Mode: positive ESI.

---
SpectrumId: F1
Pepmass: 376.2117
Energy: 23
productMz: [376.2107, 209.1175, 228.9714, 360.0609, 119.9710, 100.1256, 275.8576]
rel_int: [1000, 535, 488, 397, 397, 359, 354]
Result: Ion formula probably C21H30NO5+. A better scan would help confirm this. Retention time: 727 s.

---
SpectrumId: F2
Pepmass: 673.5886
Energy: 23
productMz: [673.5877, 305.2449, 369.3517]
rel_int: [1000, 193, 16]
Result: Tentatively the lipid CE 18:1 (C45H78O2, [M+Na]+). Retention time: 736 s.
Annotated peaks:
  673.5877 C45H78NaO2+ precursor
  369.3517 C27H45+
  305.2449 C18H34NaO2+

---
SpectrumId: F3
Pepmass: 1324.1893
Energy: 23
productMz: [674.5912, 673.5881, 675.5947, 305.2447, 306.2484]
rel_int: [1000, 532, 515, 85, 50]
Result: Ion formula probably C90H156NaO4+. Some main peaks are unassigned, so the spectrum may be mixed. Retention time: 738 s.

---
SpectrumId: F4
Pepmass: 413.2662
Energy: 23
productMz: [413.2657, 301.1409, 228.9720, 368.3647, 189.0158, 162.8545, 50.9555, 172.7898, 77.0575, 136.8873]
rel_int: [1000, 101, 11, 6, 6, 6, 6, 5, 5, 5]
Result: [M+Na]+ of C24H38O4; a weak lead is Dioctyl Phthalate, CCCCCCCCOC(=O)c1ccccc1C(=O)OCCCCCCCC or something close to it. Likely class: Benzene and substituted derivatives. Retention time: 727 s.
Annotated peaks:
  413.2657 C24H38NaO4+ precursor
  301.1409 C16H22NaO4+
  189.0158 C8H6NaO4+
Structure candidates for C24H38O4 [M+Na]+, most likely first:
  0.61 Dioctyl Phthalate, CCCCCCCCOC(=O)c1ccccc1C(=O)OCCCCCCCC
  0.08 Diisooctyl phthalate, CC(C)CCCCCOC(=O)c1ccccc1C(=O)OCCCCCC(C)C
  0.03 CCCCCCCCOC(=O)c1ccccc1C(=O)OCC(C)CC(C)(C)C
  0.28 none of these

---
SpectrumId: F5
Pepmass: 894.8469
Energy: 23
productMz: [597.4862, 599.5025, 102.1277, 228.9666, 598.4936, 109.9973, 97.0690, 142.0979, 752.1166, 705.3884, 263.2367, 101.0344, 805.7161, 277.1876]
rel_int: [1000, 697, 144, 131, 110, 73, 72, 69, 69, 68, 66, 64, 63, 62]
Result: Ion formula probably C56H112NO6+. Some main peaks are unassigned, so the spectrum may be mixed. Retention time: 728 s.

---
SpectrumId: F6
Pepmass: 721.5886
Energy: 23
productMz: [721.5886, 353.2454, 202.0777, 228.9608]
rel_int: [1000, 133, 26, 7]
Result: Probably CE 22:5, C49H78O2, as [M+Na]+. Another ion of the same compound would help confirm this. Retention time: 724 s.
Annotated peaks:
  721.5886 C49H78NaO2+ precursor
  353.2454 C22H34NaO2+
  202.0777 C16H10+•

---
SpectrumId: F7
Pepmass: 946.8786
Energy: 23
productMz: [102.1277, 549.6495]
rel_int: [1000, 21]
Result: Ion formula probably C60H116NO6+. Retention time: 726 s.

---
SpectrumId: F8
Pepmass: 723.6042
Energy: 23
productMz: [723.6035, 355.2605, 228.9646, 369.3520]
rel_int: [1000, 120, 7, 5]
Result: Tentatively the lipid CE 22:4 (C49H80O2, [M+Na]+). Another ion of the same compound would help confirm this. Retention time: 735 s.
Annotated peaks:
  723.6035 C49H80NaO2+ precursor
  369.3520 C27H45+
  355.2605 C22H36NaO2+

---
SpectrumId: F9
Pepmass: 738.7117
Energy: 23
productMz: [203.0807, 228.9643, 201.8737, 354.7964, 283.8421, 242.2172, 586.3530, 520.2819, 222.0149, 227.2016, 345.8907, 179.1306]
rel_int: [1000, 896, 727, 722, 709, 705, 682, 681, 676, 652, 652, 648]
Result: Ion formula probably C50H92NO2+. A better scan would help confirm this. Some main peaks are unassigned, so the spectrum may be mixed. Retention time: 724 s.

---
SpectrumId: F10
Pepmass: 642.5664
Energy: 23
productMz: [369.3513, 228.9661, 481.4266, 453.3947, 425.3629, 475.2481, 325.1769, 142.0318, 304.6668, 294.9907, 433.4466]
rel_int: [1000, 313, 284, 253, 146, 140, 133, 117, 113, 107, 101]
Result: The ion is C38H76NO6+. A better scan would help confirm this. Some main peaks are unassigned, so the spectrum may be mixed. The spectrum may be mixed. Retention time: 734 s.

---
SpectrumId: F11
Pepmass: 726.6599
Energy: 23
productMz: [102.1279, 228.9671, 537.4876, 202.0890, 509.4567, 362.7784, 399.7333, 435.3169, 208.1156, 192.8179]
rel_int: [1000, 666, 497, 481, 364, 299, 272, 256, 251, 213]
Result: The ion is C44H88NO6+. The spectrum may be mixed. Retention time: 730 s.

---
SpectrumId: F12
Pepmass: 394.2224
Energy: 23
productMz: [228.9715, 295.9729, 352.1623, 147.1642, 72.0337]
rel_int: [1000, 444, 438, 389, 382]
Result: Ion formula probably C21H32NO6+. A better scan would help confirm this. Retention time: 730 s.

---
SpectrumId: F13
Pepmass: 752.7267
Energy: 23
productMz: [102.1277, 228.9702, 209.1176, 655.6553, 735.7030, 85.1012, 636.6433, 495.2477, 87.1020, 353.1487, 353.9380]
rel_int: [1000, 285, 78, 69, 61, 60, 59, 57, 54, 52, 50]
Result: Ion formula probably C51H94NO2+. A better scan would help confirm this. Retention time: 736 s.
Annotated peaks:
  735.7030 C51H91O2+ (NH3 lost)
  636.6433 C45H82N+
  85.1012 C6H13+

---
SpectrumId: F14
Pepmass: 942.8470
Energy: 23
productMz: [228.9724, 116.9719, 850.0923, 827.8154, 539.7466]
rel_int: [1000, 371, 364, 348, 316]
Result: Ion formula probably C58H113NNaO6+. Another ion of the same compound would help confirm this. Retention time: 726 s.

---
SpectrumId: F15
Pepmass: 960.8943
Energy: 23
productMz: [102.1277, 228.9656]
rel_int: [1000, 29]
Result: Ion formula probably C61H118NO6+. A better scan would help confirm this. Retention time: 734 s.

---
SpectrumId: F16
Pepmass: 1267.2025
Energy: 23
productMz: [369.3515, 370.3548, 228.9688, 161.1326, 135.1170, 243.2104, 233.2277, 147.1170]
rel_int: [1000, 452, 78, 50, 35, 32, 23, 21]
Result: Ion formula probably C86H156NO4+. Another ion of the same compound would help confirm this. Retention time: 733 s.
Annotated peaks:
  369.3515 C27H45+
  161.1326 C12H17+

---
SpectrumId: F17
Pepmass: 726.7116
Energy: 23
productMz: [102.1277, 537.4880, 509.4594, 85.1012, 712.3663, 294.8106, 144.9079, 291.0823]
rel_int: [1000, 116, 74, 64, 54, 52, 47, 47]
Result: Ion formula probably C49H92NO2+. A better scan would help confirm this. Retention time: 732 s.
Annotated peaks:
  85.1012 C6H13+

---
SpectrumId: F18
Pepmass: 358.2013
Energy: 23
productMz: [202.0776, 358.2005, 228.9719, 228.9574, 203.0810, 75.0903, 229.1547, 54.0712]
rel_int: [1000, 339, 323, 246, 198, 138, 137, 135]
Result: Ion formula probably C21H28NO4+. Another ion of the same compound would help confirm this. Retention time: 724 s.

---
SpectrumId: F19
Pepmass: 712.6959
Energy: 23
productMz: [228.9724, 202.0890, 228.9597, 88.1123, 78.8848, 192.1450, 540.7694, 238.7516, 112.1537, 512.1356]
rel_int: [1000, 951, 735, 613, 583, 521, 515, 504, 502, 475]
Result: Ion formula probably C48H90NO2+. A better scan would help confirm this. Some main peaks are unassigned, so the spectrum may be mixed. Retention time: 735 s.

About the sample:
Species: Homo sapiens
Mass spectrometer: Thermo Orbitrap Exploris 240
Time: 48 hours post infection
Strain: HFF-hTERT fibroblasts
Material: cultured fibroblast cells
Treatment: HCMV infection (TB40/E-GFP)
Data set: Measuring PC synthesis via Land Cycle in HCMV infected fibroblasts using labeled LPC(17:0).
